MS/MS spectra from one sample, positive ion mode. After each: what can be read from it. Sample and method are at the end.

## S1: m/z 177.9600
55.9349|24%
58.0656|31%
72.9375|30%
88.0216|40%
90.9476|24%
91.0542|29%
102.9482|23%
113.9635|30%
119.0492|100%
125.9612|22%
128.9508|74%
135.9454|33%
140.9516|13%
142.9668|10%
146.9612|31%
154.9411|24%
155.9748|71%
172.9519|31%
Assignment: Likely inorganic or metal-containing ion. RT = 2.3 min

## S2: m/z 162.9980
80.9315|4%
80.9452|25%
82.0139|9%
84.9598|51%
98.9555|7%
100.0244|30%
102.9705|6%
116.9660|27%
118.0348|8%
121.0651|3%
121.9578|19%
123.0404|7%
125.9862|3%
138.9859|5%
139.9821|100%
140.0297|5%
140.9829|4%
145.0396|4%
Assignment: Likely inorganic or metal-containing ion. RT = 2.3 min

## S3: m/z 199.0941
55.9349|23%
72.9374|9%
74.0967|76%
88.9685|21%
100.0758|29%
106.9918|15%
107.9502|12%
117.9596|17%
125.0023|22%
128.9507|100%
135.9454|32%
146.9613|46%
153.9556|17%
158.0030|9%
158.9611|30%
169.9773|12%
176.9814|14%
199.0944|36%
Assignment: Formula: undetermined. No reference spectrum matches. RT = 2.3 min

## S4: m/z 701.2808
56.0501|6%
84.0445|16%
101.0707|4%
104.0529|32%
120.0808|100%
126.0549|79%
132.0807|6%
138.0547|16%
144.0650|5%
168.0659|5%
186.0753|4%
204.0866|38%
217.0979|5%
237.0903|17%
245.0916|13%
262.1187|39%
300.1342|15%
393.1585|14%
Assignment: Fragments with one fitting formula: 168.0659 C8H10NO3+, 144.0650 C6H10NO3+, 138.0547 C7H8NO2+, 132.0807 C9H10N+, 126.0549 C6H8NO2+, 120.0808 C8H10N+, 84.0445 C4H6NO+, 56.0501 C3H6N+. Possible markers: 120.0808 (phenylalanine immonium), 84.0445 (glutamate or glutamine fragment). Ranked ion formulas (unconfirmed): C37H41N4O10+ (score 0.12, explains 91%). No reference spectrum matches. RT = 2.3 min

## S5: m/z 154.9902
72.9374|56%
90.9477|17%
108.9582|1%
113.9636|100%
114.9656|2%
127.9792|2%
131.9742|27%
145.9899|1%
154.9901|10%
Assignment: Likely inorganic or metal-containing ion. RT = 2.3 min

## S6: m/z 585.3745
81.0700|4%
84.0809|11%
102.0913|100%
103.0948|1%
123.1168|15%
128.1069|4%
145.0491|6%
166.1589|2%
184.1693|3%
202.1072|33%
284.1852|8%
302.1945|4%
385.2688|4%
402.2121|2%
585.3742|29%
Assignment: Best ion formula, uncertain: C30H53N2O9+. RT = 2.3 min.
Annotated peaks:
- 84.0809 C5H10N+
- 102.0913 C5H12NO+
- 123.1168 C9H15+
- 145.0491 C6H9O4+
- 202.1072 C9H16NO4+
- 284.1852 C15H26NO4+
- 585.3742 C30H53N2O9+ precursor
Possible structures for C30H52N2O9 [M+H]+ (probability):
- CC1(C)CC(OC(=O)CCC(=O)OC2CC(C)(C)N(CCOC(=O)CCC(=O)O)C(C)(C)C2)CC(C)(C)N1CCO (in silico) 10%
- not listed 90%

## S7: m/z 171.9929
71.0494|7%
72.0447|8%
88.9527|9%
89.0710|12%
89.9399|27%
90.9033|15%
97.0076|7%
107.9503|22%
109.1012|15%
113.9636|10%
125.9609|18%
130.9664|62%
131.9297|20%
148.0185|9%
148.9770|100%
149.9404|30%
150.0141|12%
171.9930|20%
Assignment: Likely inorganic or metal-containing ion. RT = 2.4 min

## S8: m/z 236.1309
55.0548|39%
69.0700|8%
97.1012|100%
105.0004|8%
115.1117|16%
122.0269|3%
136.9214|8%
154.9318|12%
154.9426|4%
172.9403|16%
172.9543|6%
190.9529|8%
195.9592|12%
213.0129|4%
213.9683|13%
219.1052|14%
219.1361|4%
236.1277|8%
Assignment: Best ion formula, uncertain: C10H22NO3S+. This spectrum alone may not be enough to confirm it. RT = 2.4 min.
Annotated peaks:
- 55.0548 C4H7+ loss of C6H15NO3S
- 69.0700 C5H9+ loss of C5H13NO3S
- 97.1012 C7H13+ loss of C3H9NO3S
- 105.0004 C3H5O2S+ loss of C7H17NO
- 115.1117 C7H15O+ loss of C3H7NO2S
- 219.1052 C10H19O3S+ loss of NH3

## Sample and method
Organism: Mus musculus
Instrument: Q Exactive
Extract: methanol-water (4:1)
Method: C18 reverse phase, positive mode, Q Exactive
Treatment: sleep deprivation
Strain: C57BL/6N
Material: serum
Dataset: ONR Primary - plasma
Repository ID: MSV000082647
